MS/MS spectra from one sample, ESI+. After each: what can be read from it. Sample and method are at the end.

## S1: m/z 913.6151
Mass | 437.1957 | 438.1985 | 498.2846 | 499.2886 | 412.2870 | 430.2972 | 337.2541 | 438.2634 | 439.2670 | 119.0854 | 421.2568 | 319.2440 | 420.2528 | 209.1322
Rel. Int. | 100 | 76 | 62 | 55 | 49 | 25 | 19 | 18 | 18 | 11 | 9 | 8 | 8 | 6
annotation | C26H29O6+ | C18H32NO11+ | C29H40NO6+ | C26H43O9+ | C29H36N2+• | C29H38N2O+• | C24H33O+ | C27H36NO4+ | C19H39N2O9+ | C9H11+ | - | - | C27H34NO3+ | C16H17+
Call: [M+H]+ of C52H84N2O11; best candidate, uncertain: CC(CCC(=O)NCC(=O)OC1CCC2(C)C(C1)CC(O)C1C2CC(O)C2(C)C(C(C)CCC(=O)NCC(=O)O)CCC12)C1CCC2C3C(O)CC4CC(O)CCC4(C)C3CC(O)C12C. This scan alone may not settle the call. Confidence 0.60. Retention time: 9.2 min.
Possible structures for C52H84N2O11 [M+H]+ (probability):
- CC(CCC(=O)NCC(=O)OC1CCC2(C)C(C1)CC(O)C1C2CC(O)C2(C)C(C(C)CCC(=O)NCC(=O)O)CCC12)C1CCC2C3C(O)CC4CC(O)CCC4(C)C3CC(O)C12C, p=0.60
- not listed, p=0.40

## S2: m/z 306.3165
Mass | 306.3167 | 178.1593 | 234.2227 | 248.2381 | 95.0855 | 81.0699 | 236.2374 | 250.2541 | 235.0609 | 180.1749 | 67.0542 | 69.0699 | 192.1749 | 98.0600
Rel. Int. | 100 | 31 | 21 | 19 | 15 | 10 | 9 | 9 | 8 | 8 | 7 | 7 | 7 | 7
annotation | C21H40N+ precursor | C12H20N+ | C16H28N+ (loss of C5H12) | C17H30N+ (loss of C4H10) | C7H11+ | C6H9+ | C16H30N+ (loss of C5H10) | C17H32N+ (loss of C4H8) | - | C12H22N+ | C5H7+ | C5H9+ | C13H22N+ | -
Call: Ion formula probably C21H40N+. Confidence 0.78. Retention time: 9.2 min.

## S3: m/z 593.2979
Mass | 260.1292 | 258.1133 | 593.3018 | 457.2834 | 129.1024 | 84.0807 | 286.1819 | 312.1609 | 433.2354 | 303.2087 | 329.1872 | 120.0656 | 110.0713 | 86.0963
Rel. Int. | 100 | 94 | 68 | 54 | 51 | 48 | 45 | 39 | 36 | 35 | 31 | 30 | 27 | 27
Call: By mass alone: 129.1024 C6H13N2O+, 120.0656 C4H10NO3+, 110.0713 C5H8N3+, 86.0963 C5H12N+, 84.0807 C5H10N+. Possible markers: 110.0713 (histidine immonium), 86.0963 (leucine or isoleucine immonium), 84.0807 (lysine or pipecolate immonium). No formula scored well. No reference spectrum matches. Retention time: 9.2 min.

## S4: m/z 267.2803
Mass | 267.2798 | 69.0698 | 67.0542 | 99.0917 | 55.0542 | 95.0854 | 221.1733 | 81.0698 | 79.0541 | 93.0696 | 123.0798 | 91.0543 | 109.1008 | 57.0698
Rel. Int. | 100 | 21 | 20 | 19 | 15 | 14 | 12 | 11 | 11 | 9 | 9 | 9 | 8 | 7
annotation | C17H35N2+ precursor | C5H9+ | C5H7+ | C5H11N2+ | C4H7+ | C7H11+ | - | C6H9+ | C6H7+ | C7H9+ | - | C7H7+ | C8H13+ | C4H9+
Call: Ion formula probably C17H35N2+. The call may need more than this one scan. Confidence 0.52. Retention time: 9.2 min.

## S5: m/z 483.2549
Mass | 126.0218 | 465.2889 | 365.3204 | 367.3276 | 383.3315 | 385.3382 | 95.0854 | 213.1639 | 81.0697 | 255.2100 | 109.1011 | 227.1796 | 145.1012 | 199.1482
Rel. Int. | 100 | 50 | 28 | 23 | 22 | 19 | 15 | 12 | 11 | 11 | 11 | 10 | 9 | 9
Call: By mass alone: 145.1012 C11H13+, 109.1011 C8H13+, 95.0854 C7H11+, 81.0697 C6H9+. No formula scored well. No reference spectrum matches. Retention time: 9.2 min.

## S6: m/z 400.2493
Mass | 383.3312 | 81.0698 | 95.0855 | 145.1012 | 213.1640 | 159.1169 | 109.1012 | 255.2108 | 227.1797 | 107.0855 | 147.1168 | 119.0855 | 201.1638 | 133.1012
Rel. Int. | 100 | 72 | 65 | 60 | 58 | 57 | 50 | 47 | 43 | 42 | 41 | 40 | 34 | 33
annotation | - | C6H9+ | C7H11+ | C11H13+ | C16H21+ | C12H15+ | C8H13+ | C19H27+ | C17H23+ | C8H11+ | C11H15+ | C9H11+ | C15H21+ | C10H13+
Call: Ion formula probably C24H34NO4+. Confidence 0.83. Retention time: 9.2 min.

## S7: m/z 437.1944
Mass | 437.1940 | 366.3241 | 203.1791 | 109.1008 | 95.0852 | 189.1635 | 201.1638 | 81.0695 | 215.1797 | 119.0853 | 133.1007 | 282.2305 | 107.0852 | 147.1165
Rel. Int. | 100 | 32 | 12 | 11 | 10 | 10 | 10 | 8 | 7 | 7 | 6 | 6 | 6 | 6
annotation | C24H30NaO6+ precursor | - | C15H23+ | C8H13+ | C7H11+ | C14H21+ | C15H21+ | C6H9+ | C16H23+ | C9H11+ | C10H13+ | - | C8H11+ | C11H15+
Call: Ion formula probably C24H30NaO6+. Confidence 0.59. Retention time: 9.2 min.

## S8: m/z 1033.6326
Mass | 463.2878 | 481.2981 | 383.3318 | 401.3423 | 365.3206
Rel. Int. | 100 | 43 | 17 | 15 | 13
annotation | C27H43O4S+ | C27H45O5S+ | C27H43O+ | C27H45O2+ | C27H41+
Call: Ion C54H97O14S2+, likely [2M+H]+ of C27H48O7S; structure open. Class: Steroids and steroid derivatives. This ion alone may not settle the call. Confidence 0.85. Retention time: 9.2 min.

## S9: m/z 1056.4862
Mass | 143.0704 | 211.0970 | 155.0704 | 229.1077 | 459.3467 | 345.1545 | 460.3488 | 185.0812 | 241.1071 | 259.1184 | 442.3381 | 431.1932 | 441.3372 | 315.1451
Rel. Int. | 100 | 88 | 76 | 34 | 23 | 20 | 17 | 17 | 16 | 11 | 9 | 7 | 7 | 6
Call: By mass alone: 155.0704 C8H11O3+, 143.0704 C7H11O3+. No formula scored well. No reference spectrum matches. Retention time: 9.2 min.

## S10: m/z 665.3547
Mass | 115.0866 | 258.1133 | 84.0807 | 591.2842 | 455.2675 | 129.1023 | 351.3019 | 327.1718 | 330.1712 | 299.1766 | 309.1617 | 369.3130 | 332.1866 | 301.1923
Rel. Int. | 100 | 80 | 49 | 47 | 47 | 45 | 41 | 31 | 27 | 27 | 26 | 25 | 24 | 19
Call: By mass alone: 129.1023 C6H13N2O+, 115.0866 C5H11N2O+, 84.0807 C5H10N+. Possible markers: 84.0807 (lysine or pipecolate immonium). No formula scored well. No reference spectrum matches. Retention time: 9.3 min.

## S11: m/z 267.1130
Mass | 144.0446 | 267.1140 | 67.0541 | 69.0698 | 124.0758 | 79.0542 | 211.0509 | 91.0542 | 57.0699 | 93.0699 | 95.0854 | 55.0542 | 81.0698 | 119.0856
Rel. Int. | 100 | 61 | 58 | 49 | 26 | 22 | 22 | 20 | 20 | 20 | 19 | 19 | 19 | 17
annotation | C9H6NO+ | C16H15N2O2+ precursor | C5H7+ | C5H9+ | C7H10NO+ | C6H7+ | C12H7N2O2+ (loss of C4H8) | C7H7+ | C4H9+ | C7H9+ | - | C4H7+ | C6H9+ | C9H11+
Call: Ion formula probably C16H15N2O2+. Confidence 0.63. Retention time: 9.3 min.

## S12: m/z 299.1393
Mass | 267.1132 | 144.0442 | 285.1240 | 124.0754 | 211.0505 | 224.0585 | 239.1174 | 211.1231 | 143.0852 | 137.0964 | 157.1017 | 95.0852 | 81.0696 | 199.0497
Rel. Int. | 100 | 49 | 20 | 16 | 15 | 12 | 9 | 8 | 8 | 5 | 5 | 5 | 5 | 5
annotation | C16H15N2O2+ (loss of CH4O) | C9H6NO+ | C16H17N2O3+ (loss of CH2) | C7H10NO+ | C12H7N2O2+ (loss of C5H12O) | C13H8N2O2+• | C15H15N2O+ (loss of C2H4O2) | C14H15N2+ (loss of C3H4O3) | C11H11+ | C9H13O+ | C12H13+ | C7H11+ | C6H9+ | C11H7N2O2+
Call: [M+H]+ of C17H18N2O3; best candidate, uncertain: COC(=O)c1nc(CC(C)C)oc1-c1c[nH]c2ccccc12. Class: Indoles and derivatives. Confidence 0.58. Retention time: 9.3 min.
Possible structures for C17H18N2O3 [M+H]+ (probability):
- COC(=O)c1nc(CC(C)C)oc1-c1c[nH]c2ccccc12, p=0.58
- not listed, p=0.42

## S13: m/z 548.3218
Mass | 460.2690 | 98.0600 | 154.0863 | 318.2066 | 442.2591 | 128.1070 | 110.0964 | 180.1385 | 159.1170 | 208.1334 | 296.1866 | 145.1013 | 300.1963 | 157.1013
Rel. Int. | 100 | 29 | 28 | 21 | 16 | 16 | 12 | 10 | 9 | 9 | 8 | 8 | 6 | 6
annotation | C26H38NO6+ (loss of C4H8O2) | C5H8NO+ | C8H12NO2+ | C19H28NO3+ | C26H36NO5+ | C7H14NO+ | C7H12N+ | C11H18NO+ | C12H15+ | C12H18NO2+ | C16H26NO4+ | C11H13+ | C19H26NO2+ | C12H13+
Call: Ion C30H46NO8+, likely [M+H]+ of C30H45NO8; structure open. Confidence 0.76. Retention time: 9.3 min.
Possible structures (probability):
- Spliceostatin I, CCOCC1(O)CC(C=CC(C)=CCC2OC(C)C(NC(=O)C=CC(C)OC(C)=O)CC2C)OC(CC(=O)O)C1 as [M+H-H2O]+, p=0.07
- CC(C=CC1CC2(CO2)CC(CC(=O)O)O1)=CCC1OC(C)C(NC(=O)C=CC(C)OC(=O)C(C)C)CC1C as [M+H]+ (in silico), p=0.04
- not listed, p=0.89

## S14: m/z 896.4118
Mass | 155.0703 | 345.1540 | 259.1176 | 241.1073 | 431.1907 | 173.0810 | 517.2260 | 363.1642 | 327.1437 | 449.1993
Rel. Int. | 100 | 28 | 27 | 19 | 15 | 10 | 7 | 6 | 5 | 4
annotation | C8H11O3+ | C16H25O8+ | C12H19O6+ | C12H17O5+ | C20H31O10+ | C8H13O4+ | - | C16H27O9+ | C16H23O7+ | -
Call: [M+NH4]+ of C40H62O21; best candidate, uncertain: CC(O)CC(=O)OC(C)CC(=O)OC(C)CC(=O)OC(C)CC(=O)OC(C)CC(=O)OC(C)CC(=O)OC(C)CC(=O)OC(C)CC(=O)OC(C)CC(=O)OC(C)CC(=O)O. Class: Carboxylic acids and derivatives. Confidence 0.70. Retention time: 9.3 min.
Possible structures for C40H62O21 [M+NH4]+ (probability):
- CC(O)CC(=O)OC(C)CC(=O)OC(C)CC(=O)OC(C)CC(=O)OC(C)CC(=O)OC(C)CC(=O)OC(C)CC(=O)OC(C)CC(=O)OC(C)CC(=O)OC(C)CC(=O)O, p=0.70
- not listed, p=0.30

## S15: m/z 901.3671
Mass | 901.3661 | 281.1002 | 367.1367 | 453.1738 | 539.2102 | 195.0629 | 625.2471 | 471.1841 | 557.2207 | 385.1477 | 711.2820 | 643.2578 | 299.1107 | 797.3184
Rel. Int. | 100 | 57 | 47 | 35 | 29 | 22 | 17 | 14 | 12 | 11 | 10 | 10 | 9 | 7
annotation | C40H62NaO21+ precursor | C12H18NaO6+ | C16H24NaO8+ | C20H30NaO10+ | C24H36NaO12+ | C8H12NaO4+ | C28H42NaO14+ | C20H32NaO11+ | C24H38NaO13+ | C16H26NaO9+ | C32H48NaO16+ | - | C12H20NaO7+ | C36H54NaO18+
Call: [M+Na]+ of C40H62O21, probably CC(O)CC(=O)OC(C)CC(=O)OC(C)CC(=O)OC(C)CC(=O)OC(C)CC(=O)OC(C)CC(=O)OC(C)CC(=O)OC(C)CC(=O)OC(C)CC(=O)OC(C)CC(=O)O. Confidence 0.76. Retention time: 9.3 min.
Possible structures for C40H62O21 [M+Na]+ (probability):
- CC(O)CC(=O)OC(C)CC(=O)OC(C)CC(=O)OC(C)CC(=O)OC(C)CC(=O)OC(C)CC(=O)OC(C)CC(=O)OC(C)CC(=O)OC(C)CC(=O)OC(C)CC(=O)O, p=0.76
- not listed, p=0.24

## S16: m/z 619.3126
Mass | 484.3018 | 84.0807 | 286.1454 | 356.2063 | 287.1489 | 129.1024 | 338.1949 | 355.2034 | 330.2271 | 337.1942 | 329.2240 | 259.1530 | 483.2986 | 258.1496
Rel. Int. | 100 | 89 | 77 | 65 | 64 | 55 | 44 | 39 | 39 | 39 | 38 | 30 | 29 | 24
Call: By mass alone: 129.1024 C6H13N2O+, 84.0807 C5H10N+. Possible markers: 84.0807 (lysine or pipecolate immonium). No formula scored well. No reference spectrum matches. Retention time: 9.3 min.

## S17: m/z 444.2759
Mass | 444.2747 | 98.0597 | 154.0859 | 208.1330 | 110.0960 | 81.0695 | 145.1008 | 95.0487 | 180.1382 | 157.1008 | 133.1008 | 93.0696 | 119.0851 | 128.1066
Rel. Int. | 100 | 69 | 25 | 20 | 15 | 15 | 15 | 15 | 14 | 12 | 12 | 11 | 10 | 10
annotation | C26H38NO5+ precursor | C5H8NO+ | C8H12NO2+ | C12H18NO2+ | C7H12N+ | C6H9+ | C11H13+ | C6H7O+ | C11H18NO+ | C12H13+ | C10H13+ | C7H9+ | C9H11+ | C7H14NO+
Call: Tentatively CC(=O)OC(C)C=CC(=O)NC1CC(C)C(CC=C(C)C=CC2CC3(CCO2)CO3)OC1C or a related isomer (C26H39NO6, [M+H-H2O]+). Confidence 0.51. Retention time: 9.3 min.
Possible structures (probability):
- CC(=O)OC(C)C=CC(=O)NC1CC(C)C(CC=C(C)C=CC2CC3(CCO2)CO3)OC1C as [M+H-H2O]+, p=0.36
- CC(=O)OC(C)C=CC(=O)NC1CC(C)C(CC=C(C)CCC2OCCC3(CO3)C2O)OC1C as [M+H-2H2O]+, p=0.04
- not listed, p=0.60

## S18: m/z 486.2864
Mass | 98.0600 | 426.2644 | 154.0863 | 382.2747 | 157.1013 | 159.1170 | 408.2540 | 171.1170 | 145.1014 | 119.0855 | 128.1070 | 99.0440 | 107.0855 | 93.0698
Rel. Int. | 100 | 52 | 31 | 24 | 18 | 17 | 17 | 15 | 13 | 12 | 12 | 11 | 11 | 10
annotation | C5H8NO+ | C26H36NO4+ (loss of C2H4O2) | C8H12NO2+ | C25H36NO2+ | C12H13+ | C12H15+ | C26H34NO3+ (loss of C2H6O3) | C13H15+ | C11H13+ | C9H11+ | C7H14NO+ | C5H7O2+ | C8H11+ | C7H9+
Call: Tentatively Spliceostatin B, C=C1CC(C=CC(C)=CCC2OC(C)C(NC(=O)C=CC(C)OC(C)=O)CC2C)OC(CC(=O)O)C1 or a related isomer (C28H41NO7, [M+H-H2O]+). Confidence 0.50. Retention time: 9.3 min.

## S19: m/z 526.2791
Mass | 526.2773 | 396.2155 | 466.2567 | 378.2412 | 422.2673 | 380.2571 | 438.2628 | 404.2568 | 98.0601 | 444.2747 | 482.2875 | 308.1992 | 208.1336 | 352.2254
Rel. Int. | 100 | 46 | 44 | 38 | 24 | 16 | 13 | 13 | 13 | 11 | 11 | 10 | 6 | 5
annotation | C28H41NNaO7+ precursor | C22H31NNaO4+ | C26H37NNaO5+ (loss of C2H4O2) | C23H33NNaO2+ | C25H37NNaO3+ | C23H35NNaO2+ | - | C25H35NNaO2+ | C5H8NO+ | C26H38NO5+ (loss of C2H3NaO2) | C27H41NNaO5+ (loss of CO2) | C19H27NNaO+ | C12H18NO2+ | C21H31NNaO2+
Call: Tentatively Spliceostatin B, C=C1CC(C=CC(C)=CCC2OC(C)C(NC(=O)C=CC(C)OC(C)=O)CC2C)OC(CC(=O)O)C1 or a related isomer (C28H41NO7, [M+Na]+). Confidence 0.50. Retention time: 9.3 min.
Possible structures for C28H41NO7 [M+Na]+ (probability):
- Spliceostatin B, C=C1CC(C=CC(C)=CCC2OC(C)C(NC(=O)C=CC(C)OC(C)=O)CC2C)OC(CC(=O)O)C1, p=0.12
- CC(=O)OC(C)C=CC(=O)NC1CC(C)C(CC=C(C)C=CC2OC3(CC3)CC3(CO3)C2O)OC1C, p=0.06
- CC(=O)OC(C)C=CC(=O)NC1CC(C)C(CC=C(C)C=CC2CC3(CO3)CC(CC=O)O2)OC1C, p=0.04
- not listed, p=0.78

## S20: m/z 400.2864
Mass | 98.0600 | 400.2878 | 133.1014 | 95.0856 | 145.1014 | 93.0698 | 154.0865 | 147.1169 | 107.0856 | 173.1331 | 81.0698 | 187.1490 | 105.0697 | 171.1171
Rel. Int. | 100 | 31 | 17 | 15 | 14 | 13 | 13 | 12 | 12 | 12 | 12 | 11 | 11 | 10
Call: By mass alone: 173.1331 C13H17+, 171.1171 C13H15+, 154.0865 C8H12NO2+, 147.1169 C11H15+, 145.1014 C11H13+, 133.1014 C10H13+, 107.0856 C8H11+, 105.0697 C8H9+, 98.0600 C5H8NO+, 95.0856 C7H11+, 93.0698 C7H9+, 81.0698 C6H9+. Ranked ion formulas (unconfirmed): C25H38NO3+ (91% of fragment height). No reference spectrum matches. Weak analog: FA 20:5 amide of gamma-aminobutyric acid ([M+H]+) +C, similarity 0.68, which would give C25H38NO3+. Retention time: 9.3 min.

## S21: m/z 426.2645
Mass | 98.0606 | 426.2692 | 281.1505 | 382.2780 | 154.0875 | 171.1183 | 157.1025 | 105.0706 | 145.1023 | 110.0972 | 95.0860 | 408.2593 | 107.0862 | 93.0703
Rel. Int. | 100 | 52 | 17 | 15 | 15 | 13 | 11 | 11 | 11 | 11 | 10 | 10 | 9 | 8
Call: By mass alone: 98.0606 C5H8NO+, 95.0860 C7H11+, 93.0703 C7H9+. No formula scored well. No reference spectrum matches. Retention time: 9.3 min.

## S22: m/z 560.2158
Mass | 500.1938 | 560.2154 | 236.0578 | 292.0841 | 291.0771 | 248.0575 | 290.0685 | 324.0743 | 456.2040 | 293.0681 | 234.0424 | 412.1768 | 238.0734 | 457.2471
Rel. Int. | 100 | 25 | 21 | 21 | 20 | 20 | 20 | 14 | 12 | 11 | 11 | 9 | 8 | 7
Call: Precursor loses C2H4O2 to 500.1938. No formula scored well. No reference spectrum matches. Retention time: 9.3 min.

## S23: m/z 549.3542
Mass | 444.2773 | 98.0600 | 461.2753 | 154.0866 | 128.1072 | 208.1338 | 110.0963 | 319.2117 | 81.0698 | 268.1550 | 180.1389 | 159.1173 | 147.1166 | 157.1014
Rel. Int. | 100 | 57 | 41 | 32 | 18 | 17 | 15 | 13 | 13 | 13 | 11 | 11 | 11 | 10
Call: By mass alone: 159.1173 C12H15+, 157.1014 C12H13+, 154.0866 C8H12NO2+, 147.1166 C11H15+, 128.1072 C7H14NO+, 110.0963 C7H12N+, 98.0600 C5H8NO+, 81.0698 C6H9+. No formula scored well. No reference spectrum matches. Retention time: 9.3 min.

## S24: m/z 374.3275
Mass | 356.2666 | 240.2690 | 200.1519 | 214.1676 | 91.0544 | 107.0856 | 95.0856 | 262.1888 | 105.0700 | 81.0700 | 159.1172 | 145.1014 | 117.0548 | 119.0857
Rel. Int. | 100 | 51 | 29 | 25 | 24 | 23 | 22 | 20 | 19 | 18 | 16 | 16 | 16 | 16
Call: By mass alone: 159.1172 C12H15+, 145.1014 C11H13+, 119.0857 C9H11+, 117.0548 C5H9O3+, 107.0856 C8H11+, 105.0700 C8H9+, 95.0856 C7H11+, 91.0544 C7H7+, 81.0700 C6H9+. Possible markers: 91.0544 (benzyl or tropylium). No formula scored well. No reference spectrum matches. Retention time: 9.3 min.

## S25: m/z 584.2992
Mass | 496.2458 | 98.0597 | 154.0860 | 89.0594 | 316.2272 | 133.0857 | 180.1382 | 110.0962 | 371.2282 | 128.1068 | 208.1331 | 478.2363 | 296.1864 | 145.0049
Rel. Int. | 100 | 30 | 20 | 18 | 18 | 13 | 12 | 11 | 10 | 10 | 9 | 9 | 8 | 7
annotation | C26H39ClNO6+ (loss of C4H8O2) | C5H8NO+ | C8H12NO2+ | - | C20H30NO2+ | - | C11H18NO+ | C7H12N+ | - | C7H14NO+ | C12H18NO2+ | C26H37ClNO5+ | C16H26NO4+ | C6H6ClO2+
Call: Ion formula probably C30H47ClNO8+. Confidence 0.51. Retention time: 9.3 min.

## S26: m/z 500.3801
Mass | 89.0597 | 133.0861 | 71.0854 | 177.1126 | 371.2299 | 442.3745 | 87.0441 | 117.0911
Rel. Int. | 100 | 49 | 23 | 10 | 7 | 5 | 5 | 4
annotation | C4H9O2+ | C6H13O3+ | C5H11+ | C8H17O4+ | - | - | C4H7O2+ | C6H13O2+
Call: [M+NH4]+ of C24H50O9; best candidate, uncertain: CCCCCCCCOCCOCCOCCOCCOCCOCCOCCOCCO. Confidence 0.65. Retention time: 9.4 min.
Possible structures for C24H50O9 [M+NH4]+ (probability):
- CCCCCCCCOCCOCCOCCOCCOCCOCCOCCOCCO, p=0.65
- not listed, p=0.35

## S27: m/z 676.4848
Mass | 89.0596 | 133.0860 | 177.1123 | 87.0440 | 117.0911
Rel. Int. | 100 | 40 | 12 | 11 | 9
annotation | C4H9O2+ | C6H13O3+ | C8H17O4+ | C4H7O2+ | C6H13O2+
Call: [M+NH4]+ of C32H66O13; best candidate, uncertain: CCCCCCCCOCCOCCOCCOCCOCCOCCOCCOCCOCCOCCOCCOCCO. Class: Organooxygen compounds. Confidence 0.69. Retention time: 9.4 min.
Possible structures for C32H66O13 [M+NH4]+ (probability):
- CCCCCCCCOCCOCCOCCOCCOCCOCCOCCOCCOCCOCCOCCOCCO, p=0.69
- not listed, p=0.31

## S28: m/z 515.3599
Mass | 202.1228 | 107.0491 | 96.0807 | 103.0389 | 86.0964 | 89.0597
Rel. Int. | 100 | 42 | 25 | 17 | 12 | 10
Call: By mass alone: 107.0491 C7H7O+, 103.0389 C4H7O3+, 96.0807 C6H10N+, 89.0597 C4H9O2+, 86.0964 C5H12N+. Ranked ion formulas (unconfirmed): C29H47N4O4+ (84% of fragment height). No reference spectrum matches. Retention time: 9.4 min.

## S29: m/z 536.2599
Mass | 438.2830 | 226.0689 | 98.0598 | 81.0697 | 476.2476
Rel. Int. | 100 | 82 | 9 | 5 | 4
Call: Precursor loses H3PO4 to 438.2830. By mass alone: 98.0598 C5H8NO+, 81.0697 C6H9+. Ranked ion formulas (unconfirmed): C22H44NNaO10P+ (91% of fragment height); C28H43NO5PS+ (91% of fragment height). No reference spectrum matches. Retention time: 9.4 min.

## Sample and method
Organism or sample type: Burkholderia
Acquired on: Orbitrap ID-X
Run details: method: Orbitrap ID-X LC-MS/MS; extract: butanol; medium: 2S4G
Project: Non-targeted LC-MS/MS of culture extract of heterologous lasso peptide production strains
